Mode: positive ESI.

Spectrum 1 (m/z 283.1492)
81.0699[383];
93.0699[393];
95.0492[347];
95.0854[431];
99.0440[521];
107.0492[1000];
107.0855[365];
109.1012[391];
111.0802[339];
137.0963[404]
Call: Low-mass fragments fit 109.1012 C8H13+, 107.0855 C8H11+, 95.0854 C7H11+, 93.0699 C7H9+, 81.0699 C6H9+. Formula: undetermined. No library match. tR 3.1 min.

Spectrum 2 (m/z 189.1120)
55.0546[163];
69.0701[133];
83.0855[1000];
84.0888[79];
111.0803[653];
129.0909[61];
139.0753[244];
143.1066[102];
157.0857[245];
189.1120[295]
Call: Tentatively Suberic acid monomethyl ester, COC(=O)CCCCCCC(=O)O or a related isomer (C9H16O4, [M+H]+). (p = 0.51). tR 3.0 min.
Structure candidates for C9H16O4 [M+H]+, most likely first: Suberic acid monomethyl ester, COC(=O)CCCCCCC(=O)O: 0.35 | Azelaic acid, O=C(O)CCCCCCCC(=O)O: 0.10 | other: 0.55
Peaks: 55.0546: C4H7+ | 69.0701: C5H9+ | 83.0855: C6H11+ | 111.0803: C7H11O+ (C2H6O3 lost) | 129.0909: C7H13O2+ (C2H4O2 lost) | 139.0753: C8H11O2+ (CH6O2 lost) | 143.1066: C8H15O2+ (CH2O2 lost) | 157.0857: C8H13O3+ (CH4O lost) | 189.1120: precursor

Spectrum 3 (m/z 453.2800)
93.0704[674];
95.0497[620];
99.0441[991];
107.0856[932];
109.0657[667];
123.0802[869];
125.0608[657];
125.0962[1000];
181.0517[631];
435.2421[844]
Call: Low-mass fragments fit 125.0608 C7H9O2+, 109.0657 C7H9O+, 107.0856 C8H11+, 93.0704 C7H9+. Formula: undetermined. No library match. tR 3.0 min.

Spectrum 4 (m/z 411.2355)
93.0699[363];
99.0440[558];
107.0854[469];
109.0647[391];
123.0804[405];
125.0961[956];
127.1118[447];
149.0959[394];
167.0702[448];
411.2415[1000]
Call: Low-mass fragments fit 107.0854 C8H11+, 93.0699 C7H9+. Ranked ion formulas (unconfirmed): C22H35O7+ (score 0.29, explains 96%). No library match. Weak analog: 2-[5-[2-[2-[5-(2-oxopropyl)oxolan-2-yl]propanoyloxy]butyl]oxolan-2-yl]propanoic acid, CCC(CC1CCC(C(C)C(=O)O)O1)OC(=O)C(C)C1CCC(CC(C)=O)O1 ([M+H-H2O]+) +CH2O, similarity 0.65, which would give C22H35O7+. tR 3.0 min.

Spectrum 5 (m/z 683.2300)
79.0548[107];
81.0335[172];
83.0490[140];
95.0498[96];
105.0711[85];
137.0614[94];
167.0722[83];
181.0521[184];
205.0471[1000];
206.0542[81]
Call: Low-mass fragments fit 105.0711 C8H9+, 95.0498 C6H7O+, 79.0548 C6H7+. Formula: undetermined. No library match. tR 3.2 min.

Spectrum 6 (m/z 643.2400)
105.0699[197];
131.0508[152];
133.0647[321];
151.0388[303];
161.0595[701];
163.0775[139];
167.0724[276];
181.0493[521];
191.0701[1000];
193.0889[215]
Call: Ion C33H39O13+, likely [M+H]+ of C33H38O13; structure open. (p = 0.81). tR 3.1 min.
Peaks: 105.0699: C8H9+ | 133.0647: C9H9O+ | 151.0388: C8H7O3+ | 161.0595: C10H9O2+ | 181.0493: C9H9O4+ | 191.0701: C11H11O3+

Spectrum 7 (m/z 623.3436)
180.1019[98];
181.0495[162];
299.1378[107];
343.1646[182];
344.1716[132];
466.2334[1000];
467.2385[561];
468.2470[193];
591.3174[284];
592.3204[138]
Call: Ion formula probably C34H47N4O7+. (p = 0.66). tR 3.1 min.
Peaks: 180.1019: C10H14NO2+ | 299.1378: C17H19N2O3+ | 343.1646: C19H23N2O4+ | 344.1716: C16H26NO7+ | 468.2470: C26H34N3O5+ | 591.3174: C33H43N4O6+ (CH4O lost)

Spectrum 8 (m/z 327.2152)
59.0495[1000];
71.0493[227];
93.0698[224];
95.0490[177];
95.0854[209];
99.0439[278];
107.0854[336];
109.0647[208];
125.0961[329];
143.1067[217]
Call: Ion C18H31O5+, likely [M+H]+ of C18H30O5; structure open. (p = 0.83). tR 3.0 min.
Peaks: 59.0495: C3H7O+ | 71.0493: C4H7O+ | 93.0698: C7H9+ | 95.0490: C6H7O+ | 95.0854: C7H11+ | 99.0439: C5H7O2+ | 107.0854: C8H11+ | 109.0647: C7H9O+ | 143.1067: C8H15O2+

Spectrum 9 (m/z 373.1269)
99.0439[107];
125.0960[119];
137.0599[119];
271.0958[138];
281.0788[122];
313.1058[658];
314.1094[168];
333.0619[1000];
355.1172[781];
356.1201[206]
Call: Ion C20H21O7+, likely [M+H]+ of C20H20O7; structure open. This scan alone may not settle the call. (p = 0.77). tR 3.0 min.
Peaks: 99.0439: C5H7O2+ | 137.0599: C8H9O2+ | 271.0958: C16H15O4+ | 281.0788: C17H13O4+ (C3H8O3 lost) | 313.1058: C18H17O5+ (C2H4O2 lost) | 355.1172: C20H19O6+ (H2O lost)

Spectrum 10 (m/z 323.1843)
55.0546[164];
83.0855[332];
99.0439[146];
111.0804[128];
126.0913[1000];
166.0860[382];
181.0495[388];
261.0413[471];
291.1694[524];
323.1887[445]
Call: Low-mass fragments fit 83.0855 C6H11+, 55.0546 C4H7+. Formula: undetermined. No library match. tR 2.9 min.

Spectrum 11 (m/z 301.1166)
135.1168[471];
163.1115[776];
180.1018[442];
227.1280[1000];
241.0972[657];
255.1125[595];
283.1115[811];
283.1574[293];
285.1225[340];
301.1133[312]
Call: Ion formula probably C16H17N2O4+. tR 3.0 min.

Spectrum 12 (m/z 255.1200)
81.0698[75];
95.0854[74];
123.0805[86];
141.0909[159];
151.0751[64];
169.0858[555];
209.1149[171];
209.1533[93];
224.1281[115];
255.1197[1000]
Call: Ion formula probably C11H20NaO5+. (p = 0.55). tR 3.1 min.
Peaks: 81.0698: C6H9+ | 95.0854: C7H11+ | 141.0909: C8H13O2+ | 151.0751: C9H11O2+ | 169.0858: C9H13O3+ (C2H7NaO2 lost) | 209.1149: C10H18NaO3+ (CH2O2 lost) | 255.1197: precursor

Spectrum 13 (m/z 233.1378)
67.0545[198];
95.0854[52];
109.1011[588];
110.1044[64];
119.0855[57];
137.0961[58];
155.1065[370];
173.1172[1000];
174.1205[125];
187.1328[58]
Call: Ion C11H21O5+, likely [M+H]+ of C11H20O5; structure open. (p = 0.90). tR 3.1 min.
Peaks: 67.0545: C5H7+ | 95.0854: C7H11+ | 109.1011: C8H13+ | 119.0855: C9H11+ | 137.0961: C9H13O+ (C2H8O4 lost) | 155.1065: C9H15O2+ (C2H6O3 lost) | 173.1172: C9H17O3+ (C2H4O2 lost) | 187.1328: C10H19O3+ (CH2O2 lost)

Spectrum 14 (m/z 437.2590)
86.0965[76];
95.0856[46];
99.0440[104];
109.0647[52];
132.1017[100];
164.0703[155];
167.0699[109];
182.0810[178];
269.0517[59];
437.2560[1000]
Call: Low-mass fragments fit 95.0856 C7H11+, 86.0965 C5H12N+. Ranked ion formulas (unconfirmed): C18H37N4O8+ (score 0.27, explains 95%). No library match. tR 3.0 min.

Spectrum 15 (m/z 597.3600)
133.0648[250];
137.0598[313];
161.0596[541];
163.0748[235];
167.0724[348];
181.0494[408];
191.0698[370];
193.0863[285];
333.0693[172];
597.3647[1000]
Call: Formula: undetermined. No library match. tR 3.0 min.

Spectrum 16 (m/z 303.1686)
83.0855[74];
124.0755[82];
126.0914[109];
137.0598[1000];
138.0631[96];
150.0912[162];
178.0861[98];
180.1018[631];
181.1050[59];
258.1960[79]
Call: Ion formula probably C17H23N2O3+. This scan alone may not settle the call. (p = 0.89). tR 3.1 min.
Peaks: 83.0855: C6H11+ | 124.0755: C7H10NO+ | 126.0914: C7H12NO+ | 137.0598: C8H9O2+ | 150.0912: C9H12NO+ | 178.0861: C10H12NO2+ | 180.1018: C10H14NO2+

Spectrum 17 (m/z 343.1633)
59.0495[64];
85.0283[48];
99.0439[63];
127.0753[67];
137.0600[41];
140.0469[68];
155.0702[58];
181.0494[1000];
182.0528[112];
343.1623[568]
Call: Ion C17H24N2NaO4+, likely [M+Na]+ of C17H24N2O4; structure open. This ion alone may not settle the call. (p = 0.70). tR 3.0 min.
Peaks: 59.0495: C3H7O+ | 85.0283: C4H5O2+ | 99.0439: C5H7O2+ | 127.0753: C7H11O2+ | 137.0600: C8H9O2+ | 140.0469: C8H7NNa+ | 155.0702: C8H11O3+ | 181.0494: C9H9O4+ | 343.1623: precursor

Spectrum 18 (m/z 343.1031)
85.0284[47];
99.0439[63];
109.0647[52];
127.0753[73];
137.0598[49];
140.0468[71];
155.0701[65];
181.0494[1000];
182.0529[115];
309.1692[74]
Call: Ion formula probably C15H19O9+. (p = 0.57). tR 3.1 min.
Peaks: 85.0284: C4H5O2+ | 99.0439: C5H7O2+ | 109.0647: C7H9O+ | 127.0753: C7H11O2+ | 137.0598: C8H9O2+ | 155.0701: C8H11O3+ | 181.0494: C9H9O4+

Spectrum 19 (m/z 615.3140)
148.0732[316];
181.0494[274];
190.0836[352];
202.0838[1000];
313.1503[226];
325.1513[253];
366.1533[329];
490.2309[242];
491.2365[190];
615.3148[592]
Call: [M+Na]+ of C33H44N4O6; best candidate, uncertain: Urobilinogen, CCC1=C(C)C(Cc2[nH]c(Cc3[nH]c(CC4NC(=O)C(C)=C4CC)c(C)c3CCC(=O)O)c(CCC(=O)O)c2C)NC1=O. Class: Tetrapyrroles and derivatives. (p = 0.62). tR 3.1 min.
Structure candidates for C33H44N4O6 [M+Na]+, most likely first: Urobilinogen, CCC1=C(C)C(Cc2[nH]c(Cc3[nH]c(CC4NC(=O)C(C)=C4CC)c(C)c3CCC(=O)O)c(CCC(=O)O)c2C)NC1=O: 0.62 | CCC1=C(C)C(Cc2[nH]c(Cc3[nH]c(CC4NC(=O)C(CC)=C4C)c(C)c3CCC(=O)O)c(CCC(=O)O)c2C)NC1=O: 0.04 | other: 0.34
Peaks: 148.0732: C7H11NNaO+ | 615.3148: precursor

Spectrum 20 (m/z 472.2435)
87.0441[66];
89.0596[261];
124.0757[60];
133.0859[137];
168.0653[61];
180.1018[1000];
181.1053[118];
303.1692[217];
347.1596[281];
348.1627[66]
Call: Low-mass fragments fit 89.0596 C4H9O2+, 87.0441 C4H7O2+. Formula: undetermined. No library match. tR 3.2 min.

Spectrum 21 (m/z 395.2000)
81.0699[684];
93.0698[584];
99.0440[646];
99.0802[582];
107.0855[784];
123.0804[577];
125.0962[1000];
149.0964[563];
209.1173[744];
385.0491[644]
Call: Ion formula probably C19H32NaO7+. This scan alone may not settle the call. (p = 0.74). tR 3.0 min.
Peaks: 81.0699: C6H9+ | 93.0698: C7H9+ | 99.0440: C5H7O2+ | 99.0802: C6H11O+ | 107.0855: C8H11+ | 209.1173: C12H17O3+

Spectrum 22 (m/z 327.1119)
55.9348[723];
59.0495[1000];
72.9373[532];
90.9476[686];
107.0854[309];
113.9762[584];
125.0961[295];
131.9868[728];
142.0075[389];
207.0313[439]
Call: Low-mass fragments fit 107.0854 C8H11+, 59.0495 C3H7O+. Formula: undetermined. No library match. tR 3.0 min.

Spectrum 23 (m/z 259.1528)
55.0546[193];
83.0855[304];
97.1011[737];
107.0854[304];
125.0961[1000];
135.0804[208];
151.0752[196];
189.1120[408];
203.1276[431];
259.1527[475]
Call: Ion C13H23O5+, likely [M+H]+ of C13H22O5; structure open. (p = 0.84). tR 3.1 min.
Structure candidates for C13H22O5 [M+H]+, most likely first: COC(=O)CCCCCCCC(=O)OCC1CO1 (in silico): 0.05 | 9-[(3-methyloxiran-2-yl)methoxy]-9-oxononanoic acid, CC1OC1COC(=O)CCCCCCCC(=O)O: 0.04 | 10-(oxiran-2-ylmethoxy)-10-oxodecanoic acid, O=C(O)CCCCCCCCC(=O)OCC1CO1: 0.03 | other: 0.88
Peaks: 55.0546: C4H7+ | 83.0855: C6H11+ | 97.1011: C7H13+ | 107.0854: C8H11+ | 135.0804: C9H11O+ | 189.1120: C9H17O4+ (C4H6O lost) | 203.1276: C10H19O4+ (C3H4O lost) | 259.1527: precursor

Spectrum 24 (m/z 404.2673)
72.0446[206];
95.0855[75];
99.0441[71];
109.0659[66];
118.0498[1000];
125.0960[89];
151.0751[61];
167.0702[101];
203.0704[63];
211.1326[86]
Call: Low-mass fragments fit 118.0498 C4H8NO3+, 109.0659 C7H9O+, 95.0855 C7H11+, 72.0446 C3H6NO+. Formula: undetermined. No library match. tR 3.1 min.

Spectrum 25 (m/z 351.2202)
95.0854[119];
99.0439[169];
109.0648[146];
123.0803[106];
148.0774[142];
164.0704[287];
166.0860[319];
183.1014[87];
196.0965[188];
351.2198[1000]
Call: Low-mass fragments fit 95.0854 C7H11+. Formula: undetermined. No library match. tR 3.1 min.

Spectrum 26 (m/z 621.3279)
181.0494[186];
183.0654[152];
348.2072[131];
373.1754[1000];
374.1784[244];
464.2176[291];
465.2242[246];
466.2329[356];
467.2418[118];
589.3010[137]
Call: Ion formula probably C34H45N4O7+. (p = 0.74). tR 3.1 min.
Peaks: 348.2072: C22H26N3O+ | 373.1754: C20H25N2O5+ | 464.2176: C26H30N3O5+ | 465.2242: C28H33O6+ | 466.2329: C26H32N3O5+ | 467.2418: C28H35O6+ | 589.3010: C33H41N4O6+ (CH4O lost)

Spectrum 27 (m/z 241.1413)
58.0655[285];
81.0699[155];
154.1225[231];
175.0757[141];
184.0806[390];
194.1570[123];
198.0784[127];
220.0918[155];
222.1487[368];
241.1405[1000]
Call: Low-mass fragments fit 58.0655 C3H8N+. Formula: undetermined. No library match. tR 3.0 min.

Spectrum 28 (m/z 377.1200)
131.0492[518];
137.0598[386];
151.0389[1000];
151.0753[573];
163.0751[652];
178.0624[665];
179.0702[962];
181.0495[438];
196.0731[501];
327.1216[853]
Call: Ion C19H21O8+, likely [M+H]+ of C19H20O8; structure open. (p = 0.82). tR 3.0 min.
Peaks: 131.0492: C9H7O+ | 137.0598: C8H9O2+ | 151.0389: C8H7O3+ | 151.0753: C9H11O2+ | 163.0751: C10H11O2+ | 179.0702: C10H11O3+ | 181.0495: C9H9O4+

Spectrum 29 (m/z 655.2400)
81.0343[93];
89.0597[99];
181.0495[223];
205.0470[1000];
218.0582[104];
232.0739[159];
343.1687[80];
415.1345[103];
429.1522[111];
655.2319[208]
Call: Ion C32H40NaO13+, likely [M+Na]+ of C32H40O13; structure open. (p = 0.81). tR 3.0 min.
Peaks: 81.0343: C5H5O+ | 89.0597: C4H9O2+ | 181.0495: C9H9O4+ | 205.0470: C9H10NaO4+ | 415.1345: C20H24NaO8+ | 655.2319: precursor

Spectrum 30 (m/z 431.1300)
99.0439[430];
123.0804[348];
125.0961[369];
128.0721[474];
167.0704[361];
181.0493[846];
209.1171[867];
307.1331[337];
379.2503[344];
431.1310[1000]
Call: Formula: undetermined. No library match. tR 3.1 min.

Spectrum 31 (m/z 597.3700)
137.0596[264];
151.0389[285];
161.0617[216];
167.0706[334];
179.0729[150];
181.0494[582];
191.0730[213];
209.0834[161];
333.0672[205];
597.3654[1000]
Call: Formula: undetermined. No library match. tR 3.0 min.

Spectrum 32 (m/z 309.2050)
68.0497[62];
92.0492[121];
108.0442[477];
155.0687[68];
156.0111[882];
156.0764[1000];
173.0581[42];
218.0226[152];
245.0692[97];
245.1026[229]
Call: Composition C18H29O4+; not identified further. This scan alone may not settle the call. Some main peaks are unassigned, so the spectrum may be mixed. tR 3.0 min.

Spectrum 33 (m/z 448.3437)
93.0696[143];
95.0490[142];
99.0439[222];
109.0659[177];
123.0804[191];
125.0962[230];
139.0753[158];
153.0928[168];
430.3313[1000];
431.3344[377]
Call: Ion formula probably C27H46NO4+. (p = 0.76). tR 3.1 min.
Structure candidates for C27H45NO4 [M+H]+, most likely first: Arachidonoylcarnitine, CCCCCC=CCC=CCC=CCC=CCCCC(=O)C(O)(CC(=O)[O-])C[N+](C)(C)C: 0.10 | other: 0.90
Peaks: 93.0696: C7H9+ | 95.0490: C6H7O+ | 99.0439: C5H7O2+ | 109.0659: C7H9O+ | 139.0753: C8H11O2+ | 430.3313: C27H44NO3+ (H2O lost)

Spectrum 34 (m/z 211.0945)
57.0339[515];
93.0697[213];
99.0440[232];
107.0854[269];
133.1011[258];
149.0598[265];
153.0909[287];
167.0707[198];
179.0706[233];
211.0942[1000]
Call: Ranked ion formulas (unconfirmed): C11H15O4+ (score 0.73, explains 96%). Assuming C11H15O4+: peaks explained: 179.0706 C10H11O3+, 167.0707 C9H11O3+, 153.0909 C9H13O2+, 149.0598 C9H9O2+, 133.1011 C10H13+, 107.0854 C8H11+, 99.0440 C5H7O2+, 93.0697 C7H9+, 57.0339 C3H5O+. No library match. tR 2.9 min.

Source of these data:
Species: Homo sapiens
Mass spectrometer: Q Exactive
Preparation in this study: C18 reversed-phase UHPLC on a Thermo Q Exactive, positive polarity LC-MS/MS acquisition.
Method: C18 RP-UHPLC, positive mode, Q Exactive
Material: feces
Data set: ONR HumanStudy
